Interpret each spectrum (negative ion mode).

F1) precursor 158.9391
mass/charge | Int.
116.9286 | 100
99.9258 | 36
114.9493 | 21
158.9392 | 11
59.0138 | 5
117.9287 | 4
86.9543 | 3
Likely inorganic or metal-containing ion. CE 27.5.

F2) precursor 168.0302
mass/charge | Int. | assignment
138.0197 | 100 | C6H4NO3- (CH2O lost)
168.0303 | 94 | C7H6NO4- precursor
166.0146 | 80 | 
108.0218 | 52 | C6H4O2-•
122.0249 | 5 | C6H4NO2- (CH2O2 lost)
Tentatively 2-(hydroxymethyl)-4-nitrophenol, O=[N+]([O-])c1ccc(O)c(CO)c1 (C7H7NO4, [M-H]-). CE 27.5.
Possible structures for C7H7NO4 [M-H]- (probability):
2-(hydroxymethyl)-4-nitrophenol, O=[N+]([O-])c1ccc(O)c(CO)c1, p=0.54
not listed, p=0.46

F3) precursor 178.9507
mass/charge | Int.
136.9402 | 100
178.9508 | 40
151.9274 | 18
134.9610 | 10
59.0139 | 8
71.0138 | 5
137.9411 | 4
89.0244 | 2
Likely inorganic or metal-containing ion. CE 27.5.

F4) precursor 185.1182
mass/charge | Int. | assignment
185.1184 | 100 | C10H17O3- precursor
155.1078 | 47 | C9H15O2- (CH2O lost)
167.1078 | 34 | C10H15O2- (H2O lost)
59.0139 | 4 | C2H3O2- (C8H14O lost)
149.0966 | 2 | 
129.0923 | 1 | 
A weak lead: FA 10:1;O, C10H18O3, [M-H]-. CE 27.5.

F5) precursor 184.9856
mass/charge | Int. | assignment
96.9695 | 100 | H2O4P- (C3H4O3 lost)
78.9590 | 93 | O3P- (C3H6O4 lost)
184.9853 | 8 | C3H6O7P- precursor
Tentatively 3-phosphoglyceric acid, O=C(O)C(O)COP(=O)(O)O (C3H7O7P, [M-H]-). CE 27.5.
Possible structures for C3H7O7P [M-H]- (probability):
3-phosphoglyceric acid, O=C(O)C(O)COP(=O)(O)O, p=0.59
2-phosphoglyceric acid, O=C(O)C(CO)OP(=O)(O)O, p=0.22
phosphono 2,3-dihydroxypropanoate, O=C(OP(=O)(O)O)C(O)CO, p=0.03
not listed, p=0.16

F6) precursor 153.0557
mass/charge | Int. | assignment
123.0452 | 100 | C7H7O2- (CH2O lost)
153.0558 | 16 | C8H9O3- precursor
124.0486 | 4 | 
122.0372 | 3 | 
109.0299 | 2 | 
95.0502 | 2 | 
Tentatively Hydroxytyrosol, OCCc1ccc(O)c(O)c1 (C8H10O3, [M-H]-). Class: Phenols. CE 27.5.
Possible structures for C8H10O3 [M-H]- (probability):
Hydroxytyrosol, OCCc1ccc(O)c(O)c1, p=0.68
5-hydroxy-2-oxabicyclo[3.3.1]non-7-en-6-one, O=C1C=CC2CC1(O)CCO2, p=0.06
4-hydroxy-4-(2-hydroxyethyl)cyclohexa-2,5-dien-1-one, O=C1C=CC(O)(CCO)C=C1, p=0.04
not listed, p=0.22

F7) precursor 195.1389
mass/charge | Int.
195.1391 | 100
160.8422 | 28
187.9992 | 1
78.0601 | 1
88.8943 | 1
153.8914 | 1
Ion formula C12H19O2-; adduct and structure open. CE 27.5.

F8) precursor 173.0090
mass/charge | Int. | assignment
85.0295 | 100 | C4H5O2- (C2O4 lost)
111.0088 | 19 | C5H3O3- (CH2O3 lost)
129.0193 | 16 | C5H5O4- (CO2 lost)
71.0138 | 9 | C3H3O2- (C3H2O4 lost)
112.9881 | 8 | C4HO4- (piece *C(=CC(=O)O)C(=O)O)
99.0090 | 4 | C4H3O3- (C2H2O3 lost)
142.9985 | 4 | C5H3O5- (CH2O lost)
124.9880 | 2 | 
173.0089 | 2 | C6H5O6- precursor
83.0138 | 2 | 
86.0330 | 2 | 
Likely Aconitic acid, O=C(O)C=C(CC(=O)O)C(=O)O (C6H6O6, [M-H]-). Class: Carboxylic acids and derivatives. CE 27.5.
Possible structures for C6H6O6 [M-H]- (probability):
Aconitic acid, O=C(O)C=C(CC(=O)O)C(=O)O, p=0.86
not listed, p=0.14

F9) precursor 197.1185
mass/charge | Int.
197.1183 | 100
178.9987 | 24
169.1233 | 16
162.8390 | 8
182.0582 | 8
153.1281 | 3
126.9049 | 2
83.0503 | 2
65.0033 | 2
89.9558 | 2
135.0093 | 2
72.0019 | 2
Ion formula probably C11H17O3-. CE 27.5.

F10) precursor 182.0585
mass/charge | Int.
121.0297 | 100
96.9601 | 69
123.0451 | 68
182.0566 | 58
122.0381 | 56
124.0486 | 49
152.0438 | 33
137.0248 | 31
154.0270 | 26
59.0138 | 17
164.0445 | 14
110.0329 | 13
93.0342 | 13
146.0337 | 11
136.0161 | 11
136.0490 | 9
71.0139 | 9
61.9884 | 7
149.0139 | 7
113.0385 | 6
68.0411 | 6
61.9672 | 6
Losses from the precursor: C2H4 to 154.0270, C2H6O to 136.0161, C2H4O2 to 122.0381. By mass alone: 123.0451 C7H7O2-, 71.0139 C3H3O2-, 59.0138 C2H3O2-. CE 27.5.

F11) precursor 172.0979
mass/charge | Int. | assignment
130.0873 | 100 | C6H12NO2- (C2H2O lost)
172.0980 | 18 | C8H14NO3- precursor
128.1077 | 6 | C7H14NO- (CO2 lost)
Tentatively N-acetyl-l-leucine, CC(=O)NC(CC(C)C)C(=O)O or a related isomer (C8H15NO3, [M-H]-). CE 27.5.
Possible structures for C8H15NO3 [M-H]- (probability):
N-acetyl-l-leucine, CC(=O)NC(CC(C)C)C(=O)O, p=0.52
N-Acetyl-allo-isoleucine, CCC(C)C(NC(C)=O)C(=O)O, p=0.19
not listed, p=0.29

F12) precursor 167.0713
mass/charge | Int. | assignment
167.0714 | 100 | C9H11O3- precursor
78.9590 | 52 | 
95.0139 | 21 | C5H3O2- (C4H8O lost)
119.0502 | 19 | C8H7O- (CH4O2 lost)
149.0608 | 10 | C9H9O2- (H2O lost)
123.0089 | 10 | 
121.0296 | 8 | C7H5O2- (C2H6O lost)
123.0450 | 6 | C7H7O2- (C2H4O lost)
107.0505 | 5 | C7H7O- (C2H4O2 lost)
152.0119 | 4 | 
117.0348 | 4 | C8H5O- (CH6O2 lost)
93.0346 | 4 | C6H5O- (C3H6O2 lost)
108.0219 | 4 | 
140.0253 | 2 | 
81.0347 | 2 | 
Ion formula C9H11O3-; adduct and structure open. CE 27.5.

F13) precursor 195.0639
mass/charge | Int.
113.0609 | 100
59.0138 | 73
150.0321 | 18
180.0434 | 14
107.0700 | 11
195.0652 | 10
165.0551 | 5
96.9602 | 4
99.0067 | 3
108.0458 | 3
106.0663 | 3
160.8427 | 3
By mass alone: 113.0609 C6H9O2-, 59.0138 C2H3O2-. Formula candidates: C8H10F3O2- (48% of fragment height). CE 27.5.

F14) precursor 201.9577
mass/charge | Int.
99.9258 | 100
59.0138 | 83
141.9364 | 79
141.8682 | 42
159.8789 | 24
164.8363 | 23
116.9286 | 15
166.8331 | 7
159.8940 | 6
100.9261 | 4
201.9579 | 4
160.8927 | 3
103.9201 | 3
Likely inorganic or metal-containing ion. CE 27.5.

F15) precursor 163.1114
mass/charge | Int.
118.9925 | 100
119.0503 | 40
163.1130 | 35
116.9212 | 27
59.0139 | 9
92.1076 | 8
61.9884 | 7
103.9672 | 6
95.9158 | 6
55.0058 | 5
Likely formula C11H16O ([M-H]-, ion C11H15O-). Some main peaks are unassigned, so the spectrum may be mixed. CE 27.5.

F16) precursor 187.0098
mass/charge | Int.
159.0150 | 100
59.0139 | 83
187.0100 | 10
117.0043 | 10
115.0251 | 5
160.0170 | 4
Losses from the precursor: CO to 159.0150. CE 27.5.

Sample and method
Organism listed for the study: Cycas revoluta
Mass spectrometer: Q Exactive
Title: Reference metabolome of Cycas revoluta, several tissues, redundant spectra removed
